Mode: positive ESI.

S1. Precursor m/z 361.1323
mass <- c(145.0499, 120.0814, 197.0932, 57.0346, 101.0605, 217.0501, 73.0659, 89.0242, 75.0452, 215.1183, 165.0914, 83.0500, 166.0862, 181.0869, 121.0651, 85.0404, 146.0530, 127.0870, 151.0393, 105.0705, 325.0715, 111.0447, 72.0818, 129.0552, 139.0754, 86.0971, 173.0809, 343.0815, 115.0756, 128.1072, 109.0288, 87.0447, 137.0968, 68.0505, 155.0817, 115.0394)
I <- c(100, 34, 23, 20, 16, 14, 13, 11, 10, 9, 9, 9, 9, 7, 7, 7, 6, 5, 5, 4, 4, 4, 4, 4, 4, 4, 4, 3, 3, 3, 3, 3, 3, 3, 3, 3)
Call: By mass alone: 120.0814 C8H10N+, 101.0605 C5H9O2+, 89.0242 C3H5O3+, 85.0404 C3H5N2O+, 83.0500 C5H7O+, 75.0452 C3H7O2+, 73.0659 C4H9O+, 57.0346 C3H5O+. Possible markers: 120.0814 (phenylalanine immonium). It comes off at 261 s.

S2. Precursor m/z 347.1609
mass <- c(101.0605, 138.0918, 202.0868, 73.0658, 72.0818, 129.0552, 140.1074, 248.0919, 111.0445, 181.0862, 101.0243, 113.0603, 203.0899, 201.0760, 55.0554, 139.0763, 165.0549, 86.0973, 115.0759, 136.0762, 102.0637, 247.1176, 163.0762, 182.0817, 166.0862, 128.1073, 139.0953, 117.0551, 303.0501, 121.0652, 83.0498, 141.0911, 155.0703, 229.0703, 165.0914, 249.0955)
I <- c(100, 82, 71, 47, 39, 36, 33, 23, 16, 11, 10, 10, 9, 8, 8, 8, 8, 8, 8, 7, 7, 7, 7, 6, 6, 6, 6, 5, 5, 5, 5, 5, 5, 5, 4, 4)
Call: By mass alone: 117.0551 C5H9O3+, 115.0759 C6H11O2+, 113.0603 C6H9O2+, 101.0605 C5H9O2+, 101.0243 C4H5O3+, 86.0973 C5H12N+, 73.0658 C4H9O+, 72.0818 C4H10N+. Formula candidates: C18H23N2O5+ (score 0.23, explains 94%). It comes off at 263 s.

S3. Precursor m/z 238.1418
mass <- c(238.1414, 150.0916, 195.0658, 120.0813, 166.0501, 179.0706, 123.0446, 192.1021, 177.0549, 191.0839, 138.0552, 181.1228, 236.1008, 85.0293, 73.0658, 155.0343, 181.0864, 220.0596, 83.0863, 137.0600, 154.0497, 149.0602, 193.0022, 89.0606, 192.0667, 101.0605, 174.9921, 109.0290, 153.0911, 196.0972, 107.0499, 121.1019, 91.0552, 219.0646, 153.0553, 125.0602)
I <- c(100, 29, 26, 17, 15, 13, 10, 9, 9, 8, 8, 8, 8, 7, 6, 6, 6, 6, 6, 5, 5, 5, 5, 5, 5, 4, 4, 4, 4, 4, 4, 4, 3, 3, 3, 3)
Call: Best ion formula, uncertain: C11H21NNaO3+. Another ion of the same compound would help confirm this. It comes off at 263 s.

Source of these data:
Organism or sample type: Fusarium fujikuroi
Instrument: Q Exactive
This injection: treatment: unconditioned medium control; medium: low-nitrogen ICI medium (6 mM NH4NO3); material: culture extract
Study: Fusarium
Repository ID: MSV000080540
